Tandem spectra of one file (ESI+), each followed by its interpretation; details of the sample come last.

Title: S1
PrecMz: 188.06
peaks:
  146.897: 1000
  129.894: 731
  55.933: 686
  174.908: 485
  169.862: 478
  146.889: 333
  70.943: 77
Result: Reads as inorganic or metal-containing ion. (p = 0.80). Elutes at 1158 s.

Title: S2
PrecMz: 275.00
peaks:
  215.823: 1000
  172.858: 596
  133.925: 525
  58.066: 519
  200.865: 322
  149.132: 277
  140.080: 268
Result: Reads as inorganic or metal-containing ion. A better scan would help confirm this. (p = 0.78). Elutes at 1158 s.

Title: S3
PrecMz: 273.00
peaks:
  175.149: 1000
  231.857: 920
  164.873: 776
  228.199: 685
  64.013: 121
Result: Reads as inorganic or metal-containing ion. A better scan would help confirm this. (p = 0.78). Elutes at 1158 s.

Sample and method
Mass spectrometer: ABI Sciex 5600 TripleTOF
Sample: run type: standard; chromatography: Reversed phase; ACQUITY UPLC BEH C18 (100 x 2.1mm,1.7um); material: Blood (serum)
Project: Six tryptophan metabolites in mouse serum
